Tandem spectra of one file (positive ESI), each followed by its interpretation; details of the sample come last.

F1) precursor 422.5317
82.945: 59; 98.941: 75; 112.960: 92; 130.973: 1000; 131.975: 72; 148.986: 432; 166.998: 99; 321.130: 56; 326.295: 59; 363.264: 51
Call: Reads as inorganic or metal-containing ion. Observed at 320 s.

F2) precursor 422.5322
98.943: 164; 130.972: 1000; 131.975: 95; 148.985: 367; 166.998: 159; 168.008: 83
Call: Reads as inorganic or metal-containing ion. Observed at 321 s.

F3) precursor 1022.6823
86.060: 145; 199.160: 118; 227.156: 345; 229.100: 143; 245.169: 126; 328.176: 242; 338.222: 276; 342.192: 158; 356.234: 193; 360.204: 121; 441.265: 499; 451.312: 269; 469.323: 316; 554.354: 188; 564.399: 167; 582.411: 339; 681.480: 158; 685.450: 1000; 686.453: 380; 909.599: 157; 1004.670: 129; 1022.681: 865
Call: Neutral losses: H2O to 1004.670. Fragments with one fitting formula: 86.060 C4H8NO+. Observed at 368 s.

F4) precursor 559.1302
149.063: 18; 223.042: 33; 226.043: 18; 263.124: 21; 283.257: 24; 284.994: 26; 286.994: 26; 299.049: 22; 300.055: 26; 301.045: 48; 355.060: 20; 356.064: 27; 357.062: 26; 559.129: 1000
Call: Ion formula probably C26H25ClN6NaO3S+. This scan alone may not settle the call. Observed at 372 s.
Peaks:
  149.063 C6H13O2S+
  357.062 C17H11ClN6Na+
  559.129 C26H25ClN6NaO3S+ precursor
Chance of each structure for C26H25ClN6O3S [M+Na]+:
  N#CCCN(C1CCCC1)S(=O)(=O)c1ccc(Nc2ncc3c(n2)-c2ccc(Cl)cc2NC(=O)C3)cc1 (0.08)
  [C-]#[N+]CCN(C1CCCC1)S(=O)(=O)c1ccc(Nc2ncc3c(n2)-c2ccc(Cl)cc2NC(=O)C3)cc1 (0.03)
  none of these (0.89)

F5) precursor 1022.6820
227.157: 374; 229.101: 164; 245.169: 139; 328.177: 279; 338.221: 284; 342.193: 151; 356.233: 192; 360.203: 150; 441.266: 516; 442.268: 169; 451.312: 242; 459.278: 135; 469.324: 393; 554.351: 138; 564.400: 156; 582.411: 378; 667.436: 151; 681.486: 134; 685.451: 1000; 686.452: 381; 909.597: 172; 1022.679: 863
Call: Unknown. Observed at 372 s.

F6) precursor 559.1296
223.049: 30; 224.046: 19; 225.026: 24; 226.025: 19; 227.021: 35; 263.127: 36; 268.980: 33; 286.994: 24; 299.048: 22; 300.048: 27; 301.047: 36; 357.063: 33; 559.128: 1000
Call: Ion formula probably C26H25ClN6NaO3S+. This scan alone may not settle the call. Observed at 373 s.
Peaks:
  268.980 C13H7ClNaOS+
  286.994 C10H5ClN4NaO3+
  300.048 C19H10NOS+
  559.128 C26H25ClN6NaO3S+ precursor
Chance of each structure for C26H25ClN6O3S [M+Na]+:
  N#CCCN(C1CCCC1)S(=O)(=O)c1ccc(Nc2ncc3c(n2)-c2ccc(Cl)cc2NC(=O)C3)cc1 (0.08)
  [C-]#[N+]CCN(C1CCCC1)S(=O)(=O)c1ccc(Nc2ncc3c(n2)-c2ccc(Cl)cc2NC(=O)C3)cc1 (0.03)
  none of these (0.89)

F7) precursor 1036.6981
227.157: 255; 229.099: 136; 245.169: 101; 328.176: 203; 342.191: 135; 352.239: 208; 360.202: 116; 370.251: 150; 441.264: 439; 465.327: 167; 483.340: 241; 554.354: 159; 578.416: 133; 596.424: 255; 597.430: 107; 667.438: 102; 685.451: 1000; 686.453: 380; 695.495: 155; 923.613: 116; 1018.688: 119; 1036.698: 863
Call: Neutral losses: H2O to 1018.688. Observed at 374 s.

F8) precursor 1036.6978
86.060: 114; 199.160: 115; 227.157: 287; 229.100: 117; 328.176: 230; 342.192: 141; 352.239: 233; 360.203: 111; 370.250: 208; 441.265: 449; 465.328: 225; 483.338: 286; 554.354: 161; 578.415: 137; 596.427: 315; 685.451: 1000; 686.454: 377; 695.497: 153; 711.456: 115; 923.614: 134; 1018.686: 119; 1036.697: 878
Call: Neutral losses: H2O to 1018.686. Fragments with one fitting formula: 86.060 C4H8NO+. Observed at 379 s.

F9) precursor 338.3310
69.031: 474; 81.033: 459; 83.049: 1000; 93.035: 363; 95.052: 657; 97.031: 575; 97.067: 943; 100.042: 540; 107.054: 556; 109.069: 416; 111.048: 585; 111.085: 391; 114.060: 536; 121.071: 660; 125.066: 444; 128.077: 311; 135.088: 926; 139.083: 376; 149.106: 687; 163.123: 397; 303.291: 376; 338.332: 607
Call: Fragments with one fitting formula: 83.049 C5H7O+. Observed at 409 s.

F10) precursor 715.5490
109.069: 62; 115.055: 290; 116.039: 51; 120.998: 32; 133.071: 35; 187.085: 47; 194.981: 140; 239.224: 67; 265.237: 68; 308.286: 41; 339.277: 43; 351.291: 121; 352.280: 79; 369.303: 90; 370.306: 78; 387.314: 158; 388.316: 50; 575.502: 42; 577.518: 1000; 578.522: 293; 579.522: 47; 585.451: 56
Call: Ion formula probably C40H71N6O5+. This spectrum alone may not be enough to confirm it. Observed at 420 s.
Peaks:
  115.055 C9H7+
  239.224 C13H27N4+
  351.291 C25H37N+•
  352.280 C16H38N3O5+
  370.306 C20H40N3O3+
  387.314 C25H41NO2+•

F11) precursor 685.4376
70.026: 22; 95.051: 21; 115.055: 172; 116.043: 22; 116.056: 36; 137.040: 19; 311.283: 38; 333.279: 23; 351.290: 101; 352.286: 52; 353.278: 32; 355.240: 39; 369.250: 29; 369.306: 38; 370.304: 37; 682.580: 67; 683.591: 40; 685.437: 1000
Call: Composition C42H63NaO4P+; not identified further. This ion alone may not settle the call. Observed at 421 s.

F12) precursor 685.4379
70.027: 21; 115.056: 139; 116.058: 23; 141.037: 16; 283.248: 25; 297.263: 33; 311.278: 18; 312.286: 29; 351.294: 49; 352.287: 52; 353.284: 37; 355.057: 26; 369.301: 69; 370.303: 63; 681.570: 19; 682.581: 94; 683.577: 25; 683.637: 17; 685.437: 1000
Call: Ion formula probably C42H63NaO4P+. This ion alone may not settle the call. Observed at 423 s.

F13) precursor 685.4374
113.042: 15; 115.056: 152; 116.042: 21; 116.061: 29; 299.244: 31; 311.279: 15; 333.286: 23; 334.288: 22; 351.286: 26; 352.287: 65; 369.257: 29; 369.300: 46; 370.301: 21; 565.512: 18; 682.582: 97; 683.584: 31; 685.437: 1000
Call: Composition C42H63NaO4P+; not identified further. This ion alone may not settle the call. Observed at 424 s.

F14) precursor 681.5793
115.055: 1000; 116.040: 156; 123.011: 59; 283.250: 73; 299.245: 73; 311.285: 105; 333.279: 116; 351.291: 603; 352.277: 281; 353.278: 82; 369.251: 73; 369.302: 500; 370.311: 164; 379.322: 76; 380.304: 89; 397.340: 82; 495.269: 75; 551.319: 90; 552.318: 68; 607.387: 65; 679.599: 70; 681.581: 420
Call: Ion formula probably C40H77N2O6+. This spectrum alone may not be enough to confirm it. Observed at 425 s.
Peaks:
  115.055 C9H7+
  333.279 C22H37O2+
  351.291 C25H37N+•
  352.277 C25H36O+•
  369.302 C25H39NO+•
  370.311 C25H40NO+
  681.581 C40H77N2O6+ precursor

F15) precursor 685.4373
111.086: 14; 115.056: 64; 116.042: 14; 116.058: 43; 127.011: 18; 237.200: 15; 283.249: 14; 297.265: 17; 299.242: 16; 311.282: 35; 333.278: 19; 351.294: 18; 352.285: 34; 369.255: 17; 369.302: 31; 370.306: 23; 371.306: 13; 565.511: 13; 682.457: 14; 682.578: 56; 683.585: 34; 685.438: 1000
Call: Ion formula probably C37H67O7P2+. This scan alone may not settle the call. Observed at 429 s.

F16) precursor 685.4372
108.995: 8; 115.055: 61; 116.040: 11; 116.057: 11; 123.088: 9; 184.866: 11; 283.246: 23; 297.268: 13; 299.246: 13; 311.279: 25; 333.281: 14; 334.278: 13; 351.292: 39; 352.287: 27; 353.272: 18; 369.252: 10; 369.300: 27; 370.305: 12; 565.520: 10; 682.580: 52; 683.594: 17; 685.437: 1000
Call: Ion formula probably C37H67O7P2+. This scan alone may not settle the call. Observed at 433 s.

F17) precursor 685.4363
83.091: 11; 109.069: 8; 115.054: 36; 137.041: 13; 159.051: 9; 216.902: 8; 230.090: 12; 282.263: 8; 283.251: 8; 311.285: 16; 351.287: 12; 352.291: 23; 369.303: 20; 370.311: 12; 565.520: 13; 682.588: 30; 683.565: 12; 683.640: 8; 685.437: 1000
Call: Composition C42H63NaO4P+; not identified further. This ion alone may not settle the call. Observed at 435 s.

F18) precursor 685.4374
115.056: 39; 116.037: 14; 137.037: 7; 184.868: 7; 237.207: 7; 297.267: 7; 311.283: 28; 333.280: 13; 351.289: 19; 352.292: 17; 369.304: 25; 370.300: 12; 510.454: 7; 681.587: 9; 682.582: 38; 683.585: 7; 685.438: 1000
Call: Composition C42H63NaO4P+; not identified further. This ion alone may not settle the call. Observed at 436 s.

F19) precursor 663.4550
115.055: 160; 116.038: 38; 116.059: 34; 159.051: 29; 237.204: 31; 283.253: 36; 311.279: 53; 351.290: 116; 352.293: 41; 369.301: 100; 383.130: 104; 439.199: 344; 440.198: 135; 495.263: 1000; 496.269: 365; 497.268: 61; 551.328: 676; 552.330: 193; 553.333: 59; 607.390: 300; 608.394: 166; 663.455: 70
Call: Composition C42H64O4P+; not identified further. This scan alone may not settle the call. Observed at 439 s.

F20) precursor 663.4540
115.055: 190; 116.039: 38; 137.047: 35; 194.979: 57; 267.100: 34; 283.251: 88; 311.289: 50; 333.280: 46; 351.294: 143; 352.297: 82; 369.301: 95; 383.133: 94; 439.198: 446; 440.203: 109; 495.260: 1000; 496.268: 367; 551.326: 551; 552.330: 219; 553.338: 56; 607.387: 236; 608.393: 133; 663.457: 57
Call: Composition C42H64O4P+; not identified further. This scan alone may not settle the call. Some main peaks are unassigned, so the spectrum may be mixed. Observed at 442 s.

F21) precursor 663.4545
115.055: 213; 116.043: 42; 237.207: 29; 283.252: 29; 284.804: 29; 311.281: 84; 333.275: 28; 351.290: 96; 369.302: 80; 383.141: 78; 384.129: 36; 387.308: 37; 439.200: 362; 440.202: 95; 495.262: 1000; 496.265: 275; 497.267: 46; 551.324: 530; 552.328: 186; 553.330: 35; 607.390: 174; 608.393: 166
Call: Composition C42H64O4P+; not identified further. This scan alone may not settle the call. Observed at 444 s.

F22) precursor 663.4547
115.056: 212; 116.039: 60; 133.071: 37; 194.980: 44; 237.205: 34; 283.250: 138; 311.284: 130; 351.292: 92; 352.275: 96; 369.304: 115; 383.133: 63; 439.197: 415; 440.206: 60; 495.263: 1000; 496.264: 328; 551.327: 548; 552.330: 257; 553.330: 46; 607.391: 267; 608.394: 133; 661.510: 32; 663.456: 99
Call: Composition C42H64O4P+; not identified further. This scan alone may not settle the call. Observed at 446 s.

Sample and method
Species named by the depositors: Skin microbe isolates
MS platform: impact HD
Study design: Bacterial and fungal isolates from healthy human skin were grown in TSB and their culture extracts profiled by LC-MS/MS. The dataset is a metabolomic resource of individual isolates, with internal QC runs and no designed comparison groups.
Material: culture extract of skin isolate
Medium: TSB
Extract: SPE HLB, 100% MeOH elution
Setting: human skin isolate
Title: Human Skin Microbiome Isolates
Tags: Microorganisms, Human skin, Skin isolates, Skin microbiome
